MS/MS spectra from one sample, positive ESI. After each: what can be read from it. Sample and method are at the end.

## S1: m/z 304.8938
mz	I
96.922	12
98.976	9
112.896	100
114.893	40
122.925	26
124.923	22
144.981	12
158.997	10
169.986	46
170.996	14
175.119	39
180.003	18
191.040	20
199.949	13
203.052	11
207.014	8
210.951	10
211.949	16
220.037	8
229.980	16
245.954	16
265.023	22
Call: Reads as inorganic or metal-containing ion. A better scan would help confirm this. Estimated probability 0.70. Observed at 0.2 min.

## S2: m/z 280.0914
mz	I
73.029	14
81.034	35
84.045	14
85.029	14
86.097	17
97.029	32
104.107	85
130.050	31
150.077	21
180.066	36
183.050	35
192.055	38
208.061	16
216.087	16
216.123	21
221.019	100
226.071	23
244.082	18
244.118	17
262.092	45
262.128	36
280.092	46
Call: [M+Na]+ of C8H20NO6P; best candidate, uncertain: Glycero-3-phosphocholine, C[N+](C)(C)CCOP(=O)([O-])OCC(O)CO. Estimated probability 0.57. Observed at 0.2 min.
Candidates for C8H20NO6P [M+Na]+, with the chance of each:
  0.57 Glycero-3-phosphocholine, C[N+](C)(C)CCOP(=O)([O-])OCC(O)CO
  0.43 other
Peak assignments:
  73.029 C3H5O2+
  81.034 C5H5O+
  84.045 C4H6NO+
  85.029 C4H5O2+
  86.097 C5H12N+
  97.029 C5H5O2+
  104.107 C5H14NO+
  130.050 C5H8NO3+
  221.019 C5H11NaO6P+ (loss of C3H9N)
  280.092 C8H20NNaO6P+ (precursor)

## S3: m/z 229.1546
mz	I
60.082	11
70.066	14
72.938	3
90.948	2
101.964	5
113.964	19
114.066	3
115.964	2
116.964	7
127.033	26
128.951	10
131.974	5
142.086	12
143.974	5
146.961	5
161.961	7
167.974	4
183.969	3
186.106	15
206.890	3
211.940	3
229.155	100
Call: Tentative composition C11H21N2O3+. A better scan would help confirm this. Observed at 0.3 min.

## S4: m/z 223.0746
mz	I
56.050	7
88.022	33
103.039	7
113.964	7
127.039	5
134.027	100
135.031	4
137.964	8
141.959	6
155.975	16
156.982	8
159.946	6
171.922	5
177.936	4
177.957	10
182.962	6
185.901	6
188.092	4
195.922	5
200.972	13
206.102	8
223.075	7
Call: [M+H]+ of C7H14N2O4S; best candidate, uncertain: Cystathionine, NC(CCSCC(N)C(=O)O)C(=O)O. Class: Carboxylic acids and derivatives. Estimated probability 0.65. Observed at 0.3 min.
Candidates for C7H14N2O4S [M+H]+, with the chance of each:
  0.65 Cystathionine, NC(CCSCC(N)C(=O)O)C(=O)O
  0.35 other
Peak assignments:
  56.050 C3H6N+
  88.022 C3H6NS+
  103.039 C4H7O3+
  113.964 C3NO2S+
  127.039 C6H7O3+ (loss of CH8N2OS)
  134.027 C4H8NO2S+ (loss of C3H7NO2)
  223.075 C7H15N2O4S+ (precursor)

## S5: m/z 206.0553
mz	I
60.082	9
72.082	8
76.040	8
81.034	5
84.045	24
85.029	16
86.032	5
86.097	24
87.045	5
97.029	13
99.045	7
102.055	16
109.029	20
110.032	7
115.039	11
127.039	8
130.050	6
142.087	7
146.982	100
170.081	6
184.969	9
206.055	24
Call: [M+Na]+ of C5H14NO4P; best candidate, uncertain: Phosphocholine, C[N+](C)(C)CCOP(=O)([O-])O. Estimated probability 0.57. Observed at 0.3 min.
Candidates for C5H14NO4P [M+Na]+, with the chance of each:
  0.57 Phosphocholine, C[N+](C)(C)CCOP(=O)([O-])O
  0.43 other
Peak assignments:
  60.082 C3H10N+
  72.082 C4H10N+
  81.034 C5H5O+
  84.045 C4H6NO+
  86.097 C5H12N+
  146.982 C2H5NaO4P+ (loss of C3H9N)
  206.055 C5H14NNaO4P+ (precursor)

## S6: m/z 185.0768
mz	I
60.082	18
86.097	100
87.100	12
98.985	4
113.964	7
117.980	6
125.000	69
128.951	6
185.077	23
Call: Composition C5H15NO4P+; not identified further. Class: Organonitrogen compounds. The selected precursor is its M+1 isotope peak. Estimated probability 0.98. Observed at 0.3 min.

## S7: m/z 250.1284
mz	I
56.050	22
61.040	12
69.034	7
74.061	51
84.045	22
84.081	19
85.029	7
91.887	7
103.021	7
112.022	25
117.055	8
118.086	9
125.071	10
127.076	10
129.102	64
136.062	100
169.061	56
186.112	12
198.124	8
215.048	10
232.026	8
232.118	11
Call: Tentative composition C10H20NO6+. Estimated probability 0.69. Observed at 0.3 min.
Candidates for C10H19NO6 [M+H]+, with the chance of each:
  0.16 Conagenin, CC(O)C(C)C(O)C(=O)NC(C)(CO)C(=O)O
  0.09 CC(O)C(NC(=O)C(O)C(C)(C)CO)C(=O)O (in silico)
  0.75 other
Peak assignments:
  56.050 C3H6N+
  69.034 C4H5O+
  74.061 C3H8NO+
  84.045 C4H6NO+
  84.081 C5H10N+
  85.029 C4H5O2+
  117.055 C5H9O3+
  118.086 C5H12NO2+
  127.076 C7H11O2+
  136.062 C4H10NO4+
  186.112 C9H16NO3+ (loss of CH2O2 + H2O)
  232.118 C10H18NO5+ (loss of H2O)

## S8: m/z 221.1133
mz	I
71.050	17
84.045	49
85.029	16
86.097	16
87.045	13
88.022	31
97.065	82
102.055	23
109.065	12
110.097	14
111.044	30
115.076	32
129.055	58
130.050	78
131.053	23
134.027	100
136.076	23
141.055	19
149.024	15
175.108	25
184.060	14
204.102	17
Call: Tentative composition C8H17N2O5+. Estimated probability 0.70. Observed at 0.4 min.
Candidates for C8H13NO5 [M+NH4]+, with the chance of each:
  0.19 2-(propanoylamino)pentanedioic acid, CCC(=O)NC(CCC(=O)O)C(=O)O
  0.05 2-(butanoylamino)butanedioic acid, CCCC(=O)NC(CC(=O)O)C(=O)O
  0.76 other
Peak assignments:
  71.050 C4H7O+
  84.045 C4H6NO+
  85.029 C4H5O2+
  86.097 C5H12N+
  87.045 C4H7O2+
  97.065 C6H9O+
  102.055 C4H8NO2+
  109.065 C7H9O+
  110.097 C7H12N+
  111.044 C6H7O2+
  115.076 C6H11O2+
  129.055 C6H9O3+ (loss of C2H8N2O2)
  130.050 C5H8NO3+ (loss of C3H9NO2)
  141.055 C7H9O3+ (loss of CH8N2O2)
  175.108 C7H15N2O3+ (loss of CH2O2)

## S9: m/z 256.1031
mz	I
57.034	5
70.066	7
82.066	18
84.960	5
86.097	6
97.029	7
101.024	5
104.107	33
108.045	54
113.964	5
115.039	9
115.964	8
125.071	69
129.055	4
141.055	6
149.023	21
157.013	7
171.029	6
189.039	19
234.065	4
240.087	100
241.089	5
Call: Composition C8H18NO8+; not identified further. A better scan would help confirm this. Much of the strong signal is not assigned to this ion. Observed at 0.4 min.

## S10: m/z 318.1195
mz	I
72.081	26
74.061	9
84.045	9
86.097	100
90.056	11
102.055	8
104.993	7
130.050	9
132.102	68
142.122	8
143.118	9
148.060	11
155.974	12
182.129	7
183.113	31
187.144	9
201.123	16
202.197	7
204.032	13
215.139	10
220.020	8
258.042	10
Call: By mass alone: 132.102 C6H14NO2+, 130.050 C5H8NO3+, 102.055 C4H8NO2+, 90.056 C3H8NO2+, 86.097 C5H12N+, 84.045 C4H6NO+, 74.061 C3H8NO+, 72.081 C4H10N+. Possible markers: 86.097 (leucine or isoleucine immonium). Observed at 0.4 min.

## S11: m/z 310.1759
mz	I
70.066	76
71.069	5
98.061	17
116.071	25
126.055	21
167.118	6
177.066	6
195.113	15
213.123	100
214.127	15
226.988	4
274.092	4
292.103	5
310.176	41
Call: [M+H]+ of C15H23N3O4; probably Pro-Pro-Pro, O=C(O)C1CCCN1C(=O)C1CCCN1C(=O)C1CCCN1 or a near isomer. Class: Polypeptides. Estimated probability 0.71. Observed at 0.4 min.
Candidates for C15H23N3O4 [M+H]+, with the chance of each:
  0.71 Pro-Pro-Pro, O=C(O)C1CCCN1C(=O)C1CCCN1C(=O)C1CCCN1
  0.29 other
Peak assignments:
  70.066 C4H8N+
  98.061 C5H8NO+
  116.071 C5H10NO2+
  126.055 C6H8NO2+
  167.118 C9H15N2O+
  177.066 C9H9N2O2+
  195.113 C10H15N2O2+
  213.123 C10H17N2O3+ (loss of C5H7NO)
  310.176 C15H24N3O4+ (precursor)

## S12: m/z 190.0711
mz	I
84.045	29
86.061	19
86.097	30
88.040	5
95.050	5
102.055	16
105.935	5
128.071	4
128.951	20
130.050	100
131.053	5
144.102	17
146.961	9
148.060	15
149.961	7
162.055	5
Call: [M+H]+ of C7H11NO5; best candidate, uncertain: N-acetyl-dl-glutamic acid, CC(=O)NC(CCC(=O)O)C(=O)O. Class: Carboxylic acids and derivatives. Estimated probability 0.59. Observed at 0.4 min.
Candidates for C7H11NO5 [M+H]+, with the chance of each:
  0.59 N-acetyl-dl-glutamic acid, CC(=O)NC(CCC(=O)O)C(=O)O
  0.41 other
Peak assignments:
  84.045 C4H6NO+
  86.061 C4H8NO+
  88.040 C3H6NO2+
  95.050 C6H7O+ (loss of CH5NO4)
  102.055 C4H8NO2+ (loss of C3H4O3)
  128.071 C6H10NO2+ (loss of CH2O3)
  130.050 C5H8NO3+ (loss of C2H4O2)
  148.060 C5H10NO4+ (loss of C2H2O)

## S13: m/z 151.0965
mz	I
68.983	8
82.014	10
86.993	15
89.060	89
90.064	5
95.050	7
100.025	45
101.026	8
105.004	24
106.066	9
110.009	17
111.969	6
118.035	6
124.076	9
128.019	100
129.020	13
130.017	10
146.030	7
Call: Composition C6H15O4+; not identified further. Much of the strong signal is not assigned to this ion. Observed at 0.4 min.

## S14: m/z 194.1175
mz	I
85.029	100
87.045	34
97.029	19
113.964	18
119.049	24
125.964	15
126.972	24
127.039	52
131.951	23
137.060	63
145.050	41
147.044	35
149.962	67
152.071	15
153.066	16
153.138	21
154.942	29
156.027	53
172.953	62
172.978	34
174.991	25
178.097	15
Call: Mass differences fit C3H6 to 152.071. By mass alone: 152.071 C8H10NO2+, 97.029 C5H5O2+, 87.045 C4H7O2+, 85.029 C4H5O2+. Observed at 0.4 min.

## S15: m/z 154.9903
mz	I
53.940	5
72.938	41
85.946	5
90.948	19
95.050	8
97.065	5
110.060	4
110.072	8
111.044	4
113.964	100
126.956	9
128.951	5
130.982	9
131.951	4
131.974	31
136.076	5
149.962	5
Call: Reads as inorganic or metal-containing ion. Estimated probability 0.80. Observed at 0.4 min.

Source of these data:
Species: Homo sapiens
Mass spectrometer: Q Exactive
Study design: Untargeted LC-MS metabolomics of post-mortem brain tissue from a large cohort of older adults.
Material: brain tissue
Study: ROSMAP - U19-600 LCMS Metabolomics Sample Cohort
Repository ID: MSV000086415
